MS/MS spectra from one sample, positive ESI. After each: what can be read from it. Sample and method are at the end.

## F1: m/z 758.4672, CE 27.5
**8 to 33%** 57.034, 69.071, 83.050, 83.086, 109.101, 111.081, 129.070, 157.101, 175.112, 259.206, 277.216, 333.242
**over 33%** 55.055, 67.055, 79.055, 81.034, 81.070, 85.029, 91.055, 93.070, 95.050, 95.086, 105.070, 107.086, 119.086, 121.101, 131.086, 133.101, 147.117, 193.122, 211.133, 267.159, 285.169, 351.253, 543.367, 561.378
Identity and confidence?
Likely formula C39H64O13 ([M+NH4]+, ion C39H68NO13+). Confidence 0.80.
Peak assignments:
  561.378 C33H53O7+
  351.253 C21H35O4+
  333.242 C21H33O3+
  285.169 C15H25O5+
  277.216 C18H29O2+
  267.159 C15H23O4+
  259.206 C18H27O+
  211.133 C12H19O3+
  193.122 C12H17O2+
  175.112 C12H15O+
  157.101 C12H13+
  147.117 C11H15+
  133.101 C10H13+
  131.086 C10H11+
  129.070 C10H9+
  121.101 C9H13+
  119.086 C9H11+
  111.081 C7H11O+
  109.101 C8H13+
  107.086 C8H11+
  105.070 C8H9+
  95.086 C7H11+
  95.050 C6H7O+
  93.070 C7H9+
  91.055 C7H7+
  85.029 C4H5O2+
  83.086 C6H11+
  83.050 C5H7O+
  81.070 C6H9+
  81.034 C5H5O+
  79.055 C6H7+
  69.071 C5H9+
  67.055 C5H7+
  57.034 C3H5O+
  55.055 C4H7+

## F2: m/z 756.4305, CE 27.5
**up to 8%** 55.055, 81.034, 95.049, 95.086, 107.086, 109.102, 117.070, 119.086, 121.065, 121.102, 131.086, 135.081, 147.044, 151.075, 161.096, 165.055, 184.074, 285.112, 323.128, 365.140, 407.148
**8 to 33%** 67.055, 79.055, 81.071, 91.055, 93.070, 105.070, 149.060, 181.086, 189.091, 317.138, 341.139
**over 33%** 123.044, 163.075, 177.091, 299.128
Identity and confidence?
Low-mass fragments fit 123.044 C7H7O2+, 107.086 C8H11+, 105.070 C8H9+, 95.086 C7H11+, 93.070 C7H9+, 91.055 C7H7+, 81.071 C6H9+, 81.034 C5H5O+. Formula candidates: C42H62NO11+ (score 0.41, explains 92%); C35H67NO14P+ (score 0.22, explains 96%).

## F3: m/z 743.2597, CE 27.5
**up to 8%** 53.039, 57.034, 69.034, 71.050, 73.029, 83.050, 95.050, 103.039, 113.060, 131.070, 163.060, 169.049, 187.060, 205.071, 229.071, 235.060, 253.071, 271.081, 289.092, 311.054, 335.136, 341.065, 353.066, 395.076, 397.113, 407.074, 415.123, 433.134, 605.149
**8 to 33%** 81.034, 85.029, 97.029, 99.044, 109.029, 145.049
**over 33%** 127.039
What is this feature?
Ion formula probably C30H47O21+. Confidence 0.59.
Peak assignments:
  271.081 C12H15O7+
  187.060 C8H11O5+
  145.049 C6H9O4+
  127.039 C6H7O3+
  109.029 C6H5O2+
  103.039 C4H7O3+
  99.044 C5H7O2+
  97.029 C5H5O2+
  85.029 C4H5O2+
  81.034 C5H5O+
  69.034 C4H5O+

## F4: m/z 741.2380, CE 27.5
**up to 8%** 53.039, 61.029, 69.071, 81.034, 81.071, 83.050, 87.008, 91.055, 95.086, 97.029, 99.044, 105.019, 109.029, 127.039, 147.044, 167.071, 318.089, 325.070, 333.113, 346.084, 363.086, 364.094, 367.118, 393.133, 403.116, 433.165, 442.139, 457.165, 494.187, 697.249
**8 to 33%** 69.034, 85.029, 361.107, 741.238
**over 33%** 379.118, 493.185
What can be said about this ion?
Ion formula probably C37H41O16+. Confidence 0.56.
Peak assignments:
  741.238 precursor
  493.185 C28H29O8+
  457.165 C28H25O6+
  433.165 C26H25O6+
  379.118 C22H19O6+
  367.118 C21H19O6+
  361.107 C22H17O5+
  127.039 C6H7O3+
  109.029 C6H5O2+
  97.029 C5H5O2+
  85.029 C4H5O2+
  81.071 C6H9+
  81.034 C5H5O+
  69.034 C4H5O+

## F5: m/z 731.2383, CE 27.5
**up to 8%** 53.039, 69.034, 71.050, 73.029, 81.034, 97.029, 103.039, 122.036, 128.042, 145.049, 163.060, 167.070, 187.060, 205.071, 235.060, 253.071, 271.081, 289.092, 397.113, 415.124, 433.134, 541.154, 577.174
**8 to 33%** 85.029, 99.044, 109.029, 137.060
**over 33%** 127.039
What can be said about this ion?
Ion formula probably C32H43O19+. Confidence 0.62.
Peak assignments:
  289.092 C12H17O8+
  271.081 C12H15O7+
  145.049 C6H9O4+
  137.060 C8H9O2+
  127.039 C6H7O3+
  109.029 C6H5O2+
  103.039 C4H7O3+
  99.044 C5H7O2+
  97.029 C5H5O2+
  85.029 C4H5O2+
  81.034 C5H5O+

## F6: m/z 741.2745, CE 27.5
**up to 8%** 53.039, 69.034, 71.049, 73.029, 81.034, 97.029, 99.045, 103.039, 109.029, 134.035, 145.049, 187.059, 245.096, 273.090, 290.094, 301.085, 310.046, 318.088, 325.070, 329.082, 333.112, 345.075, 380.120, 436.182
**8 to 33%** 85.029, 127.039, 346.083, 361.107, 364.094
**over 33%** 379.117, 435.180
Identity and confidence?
Formula candidates: C38H45O15+ (score 0.68, explains 95%). If right, neutral C38H44O15, [M+H]+. If C38H45O15+: fragments: 435.180 C26H27O6+, 379.117 C22H19O6+, 361.107 C22H17O5+, 333.112 C21H17O4+, 325.070 C18H13O6+, 127.039 C6H7O3+, 103.039 C4H7O3+, 99.045 C5H7O2+, 97.029 C5H5O2+, 85.029 C4H5O2+, 81.034 C5H5O+.

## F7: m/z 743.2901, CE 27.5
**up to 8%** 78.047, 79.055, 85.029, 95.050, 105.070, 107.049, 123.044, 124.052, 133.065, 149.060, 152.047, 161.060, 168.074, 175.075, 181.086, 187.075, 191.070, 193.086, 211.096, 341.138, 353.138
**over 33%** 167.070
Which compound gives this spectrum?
Formula candidates: C38H47O15+ (score 0.73, explains 94%). If right, neutral C38H46O15, [M+H]+. If C38H47O15+: peaks explained: 341.138 C20H21O5+, 211.096 C11H15O4+, 193.086 C11H13O3+, 167.070 C9H11O3+.

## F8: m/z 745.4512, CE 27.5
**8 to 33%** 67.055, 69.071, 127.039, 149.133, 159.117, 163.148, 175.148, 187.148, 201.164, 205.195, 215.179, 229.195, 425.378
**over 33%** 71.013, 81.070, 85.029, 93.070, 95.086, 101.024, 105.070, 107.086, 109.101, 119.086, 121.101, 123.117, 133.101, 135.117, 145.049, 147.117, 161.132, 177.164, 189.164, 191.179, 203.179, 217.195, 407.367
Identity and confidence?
Ion formula probably C42H65O11+. Confidence 0.63.
Peak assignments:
  425.378 C30H49O+
  407.367 C30H47+
  229.195 C17H25+
  217.195 C16H25+
  215.179 C16H23+
  205.195 C15H25+
  203.179 C15H23+
  201.164 C15H21+
  191.179 C14H23+
  189.164 C14H21+
  187.148 C14H19+
  177.164 C13H21+
  175.148 C13H19+
  163.148 C12H19+
  161.132 C12H17+
  159.117 C12H15+
  149.133 C11H17+
  147.117 C11H15+
  145.049 C6H9O4+
  135.117 C10H15+
  133.101 C10H13+
  127.039 C6H7O3+
  123.117 C9H15+
  121.101 C9H13+
  119.086 C9H11+
  109.101 C8H13+
  107.086 C8H11+
  105.070 C8H9+
  101.024 C4H5O3+
  95.086 C7H11+
  93.070 C7H9+
  85.029 C4H5O2+
  81.070 C6H9+
  71.013 C3H3O2+
  69.071 C5H9+
  67.055 C5H7+

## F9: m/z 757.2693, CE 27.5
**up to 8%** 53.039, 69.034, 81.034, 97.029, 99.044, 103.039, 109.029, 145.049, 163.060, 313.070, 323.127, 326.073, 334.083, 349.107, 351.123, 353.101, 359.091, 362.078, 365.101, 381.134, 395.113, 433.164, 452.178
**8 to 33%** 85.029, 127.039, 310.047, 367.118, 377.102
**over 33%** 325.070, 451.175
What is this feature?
Formula candidates: C38H45O16+ (score 0.75, explains 94%). If right, neutral C38H44O16, [M+H]+. If C38H45O16+: assigned ions: 451.175 C26H27O7+, 395.113 C22H19O7+, 377.102 C22H17O6+, 367.118 C21H19O6+, 325.070 C18H13O6+, 127.039 C6H7O3+, 109.029 C6H5O2+, 103.039 C4H7O3+, 99.044 C5H7O2+, 97.029 C5H5O2+, 85.029 C4H5O2+, 81.034 C5H5O+.

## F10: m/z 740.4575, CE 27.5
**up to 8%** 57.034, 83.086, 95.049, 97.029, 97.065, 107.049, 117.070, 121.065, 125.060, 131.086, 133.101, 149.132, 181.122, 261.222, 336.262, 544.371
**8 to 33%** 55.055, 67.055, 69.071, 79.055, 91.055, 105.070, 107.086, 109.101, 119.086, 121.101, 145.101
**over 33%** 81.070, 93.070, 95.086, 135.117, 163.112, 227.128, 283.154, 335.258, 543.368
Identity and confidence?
Ion formula probably C39H66NO12+. Confidence 0.64.
Peak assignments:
  543.368 C33H51O6+
  335.258 C21H35O3+
  283.154 C15H23O5+
  261.222 C18H29O+
  227.128 C12H19O4+
  181.122 C11H17O2+
  163.112 C11H15O+
  145.101 C11H13+
  135.117 C10H15+
  133.101 C10H13+
  131.086 C10H11+
  121.101 C9H13+
  119.086 C9H11+
  117.070 C9H9+
  109.101 C8H13+
  107.086 C8H11+
  107.049 C7H7O+
  105.070 C8H9+
  95.086 C7H11+
  95.049 C6H7O+
  93.070 C7H9+
  91.055 C7H7+
  83.086 C6H11+
  81.070 C6H9+
  79.055 C6H7+
  69.071 C5H9+
  67.055 C5H7+
  57.034 C3H5O+
  55.055 C4H7+

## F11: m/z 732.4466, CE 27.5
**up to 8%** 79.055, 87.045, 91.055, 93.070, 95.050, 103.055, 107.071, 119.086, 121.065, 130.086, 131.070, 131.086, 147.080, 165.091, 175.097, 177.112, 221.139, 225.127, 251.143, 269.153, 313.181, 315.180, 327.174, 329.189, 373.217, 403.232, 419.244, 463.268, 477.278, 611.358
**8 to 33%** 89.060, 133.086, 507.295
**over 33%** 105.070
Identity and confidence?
Low-mass fragments fit 133.086 C6H13O3+, 121.065 C8H9O+, 105.070 C8H9+, 89.060 C4H9O2+.

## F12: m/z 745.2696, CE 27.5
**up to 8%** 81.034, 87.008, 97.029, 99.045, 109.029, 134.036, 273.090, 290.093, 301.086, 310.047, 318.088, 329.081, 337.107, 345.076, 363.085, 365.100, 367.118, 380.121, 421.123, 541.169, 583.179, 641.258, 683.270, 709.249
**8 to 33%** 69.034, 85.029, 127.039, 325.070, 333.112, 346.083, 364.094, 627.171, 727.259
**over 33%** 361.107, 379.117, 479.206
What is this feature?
Ion formula probably C37H45O16+. Confidence 0.87.
Peak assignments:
  727.259 C37H43O15+ (loss of H2O)
  641.258 C34H41O12+
  627.171 C31H31O14+
  479.206 C28H31O7+
  379.117 C22H19O6+
  364.094 C21H16O6+•
  361.107 C22H17O5+
  346.083 C21H14O5+•
  333.112 C21H17O4+
  325.070 C18H13O6+
  127.039 C6H7O3+
  109.029 C6H5O2+
  97.029 C5H5O2+
  85.029 C4H5O2+
  81.034 C5H5O+
  69.034 C4H5O+

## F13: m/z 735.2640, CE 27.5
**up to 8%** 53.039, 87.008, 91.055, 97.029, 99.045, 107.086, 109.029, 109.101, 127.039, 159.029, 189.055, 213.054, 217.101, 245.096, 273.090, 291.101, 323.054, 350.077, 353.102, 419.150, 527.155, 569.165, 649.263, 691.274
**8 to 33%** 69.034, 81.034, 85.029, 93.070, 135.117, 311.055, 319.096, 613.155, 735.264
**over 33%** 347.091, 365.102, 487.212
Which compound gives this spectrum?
Formula candidates: C39H43O14+ (score 0.57, explains 96%). If right, neutral C39H42O14, [M+H]+. If C39H43O14+: assigned ions: 691.274 C38H43O12+, 613.155 C30H29O14+, 569.165 C29H29O12+, 527.155 C27H27O11+, 487.212 C30H31O6+, 419.150 C25H23O6+, 365.102 C21H17O6+, 353.102 C20H17O6+, 347.091 C21H15O5+, 319.096 C20H15O4+, 311.055 C17H11O6+, 245.096 C18H13O+, 135.117 C10H15+, 127.039 C6H7O3+, 109.029 C6H5O2+, 107.086 C8H11+, 97.029 C5H5O2+, 93.070 C7H9+, 87.008 C3H3O3+, 85.029 C4H5O2+, 81.034 C5H5O+, 69.034 C4H5O+.

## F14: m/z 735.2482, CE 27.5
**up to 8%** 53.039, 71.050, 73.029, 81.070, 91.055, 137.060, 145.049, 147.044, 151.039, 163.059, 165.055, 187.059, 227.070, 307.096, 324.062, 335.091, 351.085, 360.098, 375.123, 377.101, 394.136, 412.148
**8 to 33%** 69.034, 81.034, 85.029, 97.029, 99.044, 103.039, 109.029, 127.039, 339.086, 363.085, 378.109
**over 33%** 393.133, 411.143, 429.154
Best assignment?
Likely formula C35H42O17 ([M+H]+, ion C35H43O17+). Confidence 0.81.
Peak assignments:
  429.154 C23H25O8+
  411.143 C23H23O7+
  393.133 C23H21O6+
  378.109 C22H18O6+•
  363.085 C21H15O6+
  339.086 C19H15O6+
  335.091 C20H15O5+
  145.049 C6H9O4+
  127.039 C6H7O3+
  109.029 C6H5O2+
  103.039 C4H7O3+
  99.044 C5H7O2+
  97.029 C5H5O2+
  85.029 C4H5O2+
  81.034 C5H5O+
  69.034 C4H5O+

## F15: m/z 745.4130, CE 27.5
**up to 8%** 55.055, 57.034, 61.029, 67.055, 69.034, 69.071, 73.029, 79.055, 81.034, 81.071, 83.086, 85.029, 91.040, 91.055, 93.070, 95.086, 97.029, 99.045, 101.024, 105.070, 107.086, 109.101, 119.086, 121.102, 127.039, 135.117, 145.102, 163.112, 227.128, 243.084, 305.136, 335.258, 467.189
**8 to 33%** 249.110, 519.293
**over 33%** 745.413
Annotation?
Likely formula C39H62O12 ([M+Na]+, ion C39H62NaO12+). Confidence 0.78.
Peak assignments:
  745.413 precursor
  519.293 C27H44NaO8+
  467.189 C21H32NaO10+
  335.258 C21H35O3+
  305.136 C15H22NaO5+
  249.110 C12H18NaO4+
  243.084 C9H16NaO6+
  227.128 C12H19O4+
  163.112 C11H15O+
  145.102 C11H13+
  135.117 C10H15+
  127.039 C6H7O3+
  121.102 C9H13+
  119.086 C9H11+
  109.101 C8H13+
  107.086 C8H11+
  105.070 C8H9+
  101.024 C4H5O3+
  99.045 C5H7O2+
  97.029 C5H5O2+
  95.086 C7H11+
  93.070 C7H9+
  91.055 C7H7+
  91.040 C3H7O3+
  85.029 C4H5O2+
  83.086 C6H11+
  81.071 C6H9+
  81.034 C5H5O+
  79.055 C6H7+
  73.029 C3H5O2+
  69.071 C5H9+
  69.034 C4H5O+
  67.055 C5H7+
  61.029 C2H5O2+
  57.034 C3H5O+
  55.055 C4H7+

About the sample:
Organism listed for the study: Ormosia hosiei
Mass spectrometer: Q Exactive
Study: Reference metabolome of Ormosia hosiei, several tissues, redundant spectra removed
